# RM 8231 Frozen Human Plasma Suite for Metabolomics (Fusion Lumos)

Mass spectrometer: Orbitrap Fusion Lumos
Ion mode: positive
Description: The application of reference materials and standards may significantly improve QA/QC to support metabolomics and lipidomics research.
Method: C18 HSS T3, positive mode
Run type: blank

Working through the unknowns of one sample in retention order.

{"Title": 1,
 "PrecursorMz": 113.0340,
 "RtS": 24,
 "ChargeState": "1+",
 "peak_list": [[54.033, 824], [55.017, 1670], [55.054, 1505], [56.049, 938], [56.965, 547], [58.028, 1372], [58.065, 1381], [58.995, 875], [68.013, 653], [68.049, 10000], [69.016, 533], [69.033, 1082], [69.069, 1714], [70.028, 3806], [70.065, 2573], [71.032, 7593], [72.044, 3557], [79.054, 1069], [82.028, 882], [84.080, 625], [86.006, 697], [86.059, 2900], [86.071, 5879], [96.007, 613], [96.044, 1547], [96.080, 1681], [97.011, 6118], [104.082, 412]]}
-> Likely formula C4H4N2O2 ([M+H]+, ion C4H5N2O2+). Much of the strong signal is not assigned to this ion.

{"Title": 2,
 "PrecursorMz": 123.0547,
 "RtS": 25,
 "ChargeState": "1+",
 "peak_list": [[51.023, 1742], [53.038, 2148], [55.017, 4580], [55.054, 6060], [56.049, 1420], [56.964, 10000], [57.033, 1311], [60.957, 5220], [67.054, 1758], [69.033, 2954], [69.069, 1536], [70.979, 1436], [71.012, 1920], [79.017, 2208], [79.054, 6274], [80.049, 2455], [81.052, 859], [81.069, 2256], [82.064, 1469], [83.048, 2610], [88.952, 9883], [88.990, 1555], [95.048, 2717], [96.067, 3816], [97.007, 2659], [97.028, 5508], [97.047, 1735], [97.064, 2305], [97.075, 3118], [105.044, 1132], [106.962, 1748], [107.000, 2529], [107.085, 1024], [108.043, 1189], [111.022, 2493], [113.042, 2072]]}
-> Tentative composition C6H7N2O+. A better scan would help confirm this. Much of the strong signal is not assigned to this ion.

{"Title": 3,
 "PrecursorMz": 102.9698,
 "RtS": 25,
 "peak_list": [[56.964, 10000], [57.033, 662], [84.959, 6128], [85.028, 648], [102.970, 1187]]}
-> Likely calcium adduct ion: CaCH3O3+. (p = 0.91)

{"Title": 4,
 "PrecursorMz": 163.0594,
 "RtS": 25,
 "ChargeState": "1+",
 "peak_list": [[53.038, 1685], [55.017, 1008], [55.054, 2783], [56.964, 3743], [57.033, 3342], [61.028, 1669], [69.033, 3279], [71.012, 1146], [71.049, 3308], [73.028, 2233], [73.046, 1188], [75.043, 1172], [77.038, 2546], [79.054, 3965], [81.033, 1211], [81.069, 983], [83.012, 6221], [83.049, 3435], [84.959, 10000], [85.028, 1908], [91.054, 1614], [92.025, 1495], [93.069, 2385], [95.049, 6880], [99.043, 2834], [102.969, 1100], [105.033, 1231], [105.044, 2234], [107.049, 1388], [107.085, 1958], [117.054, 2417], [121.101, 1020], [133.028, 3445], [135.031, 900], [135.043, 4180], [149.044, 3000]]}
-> Tentative composition C6H11O5+.

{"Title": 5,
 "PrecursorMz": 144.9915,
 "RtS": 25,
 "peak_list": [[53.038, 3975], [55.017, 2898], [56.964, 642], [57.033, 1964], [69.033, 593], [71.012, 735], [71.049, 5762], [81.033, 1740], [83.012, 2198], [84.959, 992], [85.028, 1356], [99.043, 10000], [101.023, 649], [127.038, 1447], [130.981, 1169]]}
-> Fragments with one fitting formula: 83.012 C4H3O2+, 71.012 C3H3O2+. Formula: undetermined. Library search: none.

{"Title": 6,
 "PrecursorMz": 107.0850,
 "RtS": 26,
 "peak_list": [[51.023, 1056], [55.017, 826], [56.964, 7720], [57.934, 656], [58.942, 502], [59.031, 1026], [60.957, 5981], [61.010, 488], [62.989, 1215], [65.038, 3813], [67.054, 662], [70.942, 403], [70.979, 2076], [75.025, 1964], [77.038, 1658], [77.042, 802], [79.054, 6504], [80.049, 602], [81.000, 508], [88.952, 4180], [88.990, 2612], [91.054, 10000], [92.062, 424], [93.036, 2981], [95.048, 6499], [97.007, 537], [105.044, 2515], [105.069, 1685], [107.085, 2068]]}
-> Tentative composition C8H11+. Another ion of the same compound would help confirm this. Much of the strong signal is not assigned to this ion.

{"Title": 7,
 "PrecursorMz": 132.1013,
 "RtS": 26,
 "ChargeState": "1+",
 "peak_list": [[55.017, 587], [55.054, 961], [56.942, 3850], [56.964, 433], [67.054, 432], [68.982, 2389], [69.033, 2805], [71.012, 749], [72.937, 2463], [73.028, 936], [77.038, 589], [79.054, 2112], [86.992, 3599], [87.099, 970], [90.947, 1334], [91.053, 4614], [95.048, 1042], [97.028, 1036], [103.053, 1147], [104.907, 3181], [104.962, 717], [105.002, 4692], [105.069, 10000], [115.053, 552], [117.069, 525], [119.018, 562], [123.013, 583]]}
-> Composition C6H14NO2+; not identified further. A better scan would help confirm this. Much of the strong signal is not assigned to this ion.

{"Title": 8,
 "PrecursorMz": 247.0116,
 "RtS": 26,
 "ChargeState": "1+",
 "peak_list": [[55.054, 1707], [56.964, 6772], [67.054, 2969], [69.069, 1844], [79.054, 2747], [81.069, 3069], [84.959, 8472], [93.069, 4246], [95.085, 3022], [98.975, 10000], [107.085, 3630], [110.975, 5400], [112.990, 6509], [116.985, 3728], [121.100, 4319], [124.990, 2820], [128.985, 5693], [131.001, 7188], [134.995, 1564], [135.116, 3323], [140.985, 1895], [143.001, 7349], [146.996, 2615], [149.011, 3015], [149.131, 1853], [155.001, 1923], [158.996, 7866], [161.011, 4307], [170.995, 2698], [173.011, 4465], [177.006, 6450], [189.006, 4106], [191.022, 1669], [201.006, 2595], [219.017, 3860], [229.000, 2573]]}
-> Likely calcium adduct ion: CaC7H11O7+. (p = 0.58)
